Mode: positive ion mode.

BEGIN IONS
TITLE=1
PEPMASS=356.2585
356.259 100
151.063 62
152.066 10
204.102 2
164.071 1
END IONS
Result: Ranked ion formulas (unconfirmed): C23H34NO2+, score 0.55. If right, neutral C23H33NO2, [M+H]+. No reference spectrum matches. Eluted at 8.4 min.

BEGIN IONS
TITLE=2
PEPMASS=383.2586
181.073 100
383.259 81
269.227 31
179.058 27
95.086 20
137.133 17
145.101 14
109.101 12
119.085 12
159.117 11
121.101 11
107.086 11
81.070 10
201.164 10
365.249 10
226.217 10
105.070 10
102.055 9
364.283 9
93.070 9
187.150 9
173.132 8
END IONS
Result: Best ion formula, uncertain: C25H35O3+. Estimated probability 0.77. Eluted at 8.4 min.
Fragment ions: 383.259 = C25H35O3+ (precursor); 365.249 = C25H33O2+ (loss of H2O); 269.227 = C20H29+; 201.164 = C15H21+; 173.132 = C13H17+; 159.117 = C12H15+; 145.101 = C11H13+; 121.101 = C9H13+; 119.085 = C9H11+; 109.101 = C8H13+; 107.086 = C8H11+; 105.070 = C8H9+; 95.086 = C7H11+; 93.070 = C7H9+; 81.070 = C6H9+

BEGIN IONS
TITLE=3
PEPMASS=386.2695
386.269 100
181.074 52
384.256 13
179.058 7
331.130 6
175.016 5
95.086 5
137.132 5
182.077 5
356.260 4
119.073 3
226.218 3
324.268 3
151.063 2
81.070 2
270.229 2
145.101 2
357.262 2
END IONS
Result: Best ion formula, uncertain: C24H36NO3+. Estimated probability 0.51. Eluted at 8.4 min.
Fragment ions: 386.269 = C24H36NO3+ (precursor); 356.260 = C23H34NO2+ (loss of CH2O); 324.268 = C23H34N+ (loss of CH2O3); 226.218 = C14H28NO+; 95.086 = C7H11+

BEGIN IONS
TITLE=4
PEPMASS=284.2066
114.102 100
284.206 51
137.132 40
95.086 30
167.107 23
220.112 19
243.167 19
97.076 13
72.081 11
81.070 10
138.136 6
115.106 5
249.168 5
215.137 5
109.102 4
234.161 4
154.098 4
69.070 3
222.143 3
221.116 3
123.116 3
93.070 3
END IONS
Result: Low-mass fragments fit 97.076 C5H9N2+, 95.086 C7H11+, 81.070 C6H9+, 72.081 C4H10N+. No confident formula. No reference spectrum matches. Eluted at 8.4 min.

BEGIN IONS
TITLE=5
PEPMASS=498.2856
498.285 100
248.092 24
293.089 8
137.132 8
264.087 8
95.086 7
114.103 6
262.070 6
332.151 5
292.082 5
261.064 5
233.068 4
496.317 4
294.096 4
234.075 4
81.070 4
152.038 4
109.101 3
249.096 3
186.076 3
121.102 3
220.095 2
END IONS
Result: Ranked ion formulas (unconfirmed): C29H40NO6+, score 0.50; C24H45NNaO6S+, score 0.08. If C29H40NO6+: peaks explained: 332.151 C18H22NO5+, 294.096 C14H16NO6+, 292.082 C14H14NO6+, 264.087 C13H14NO5+, 262.070 C13H12NO5+, 248.092 C13H14NO4+, 234.075 C12H12NO4+, 220.095 C12H14NO3+, 186.076 C8H12NO4+, 121.102 C9H13+, 109.101 C8H13+, 95.086 C7H11+, 81.070 C6H9+. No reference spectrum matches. Eluted at 8.4 min.

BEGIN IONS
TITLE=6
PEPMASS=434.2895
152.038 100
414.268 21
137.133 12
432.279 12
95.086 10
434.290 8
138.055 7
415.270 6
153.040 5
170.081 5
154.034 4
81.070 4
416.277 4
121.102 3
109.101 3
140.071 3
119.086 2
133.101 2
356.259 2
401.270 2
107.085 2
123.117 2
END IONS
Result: Composition C25H40NO5+; not identified further. Much of the strong signal is not assigned to this ion. Eluted at 8.4 min.

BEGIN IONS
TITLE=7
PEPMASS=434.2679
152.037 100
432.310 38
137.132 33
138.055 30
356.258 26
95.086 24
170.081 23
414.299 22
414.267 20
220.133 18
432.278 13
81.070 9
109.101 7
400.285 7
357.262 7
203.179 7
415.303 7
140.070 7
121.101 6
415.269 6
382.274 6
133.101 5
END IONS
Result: Low-mass fragments fit 133.101 C10H13+, 121.101 C9H13+, 109.101 C8H13+, 95.086 C7H11+, 81.070 C6H9+. No confident formula. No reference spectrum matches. Eluted at 8.5 min.

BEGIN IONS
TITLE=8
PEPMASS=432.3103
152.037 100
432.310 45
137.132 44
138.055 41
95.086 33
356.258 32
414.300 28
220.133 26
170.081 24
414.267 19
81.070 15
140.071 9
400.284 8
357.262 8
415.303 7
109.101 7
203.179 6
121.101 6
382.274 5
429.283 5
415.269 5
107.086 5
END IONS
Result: Best ion formula, uncertain: C26H42NO4+. Estimated probability 0.79. Eluted at 8.5 min.
Fragment ions: 432.310 = C26H42NO4+ (precursor); 414.300 = C26H40NO3+ (loss of H2O); 400.284 = C25H38NO3+ (loss of CH4O); 382.274 = C25H36NO2+ (loss of CH6O2); 356.258 = C23H34NO2+ (loss of C3H8O2); 220.133 = C13H18NO2+; 203.179 = C15H23+; 170.081 = C8H12NO3+; 140.071 = C7H10NO2+; 138.055 = C7H8NO2+; 121.101 = C9H13+; 109.101 = C8H13+; 107.086 = C8H11+; 95.086 = C7H11+; 81.070 = C6H9+

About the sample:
Sample origin: Dictyonella (sponge)
Material: frozen sponge tissue
Extract: dichloromethane-methanol (1:1)
Method: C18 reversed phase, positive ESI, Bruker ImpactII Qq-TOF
Setting: Solomon Islands
Study: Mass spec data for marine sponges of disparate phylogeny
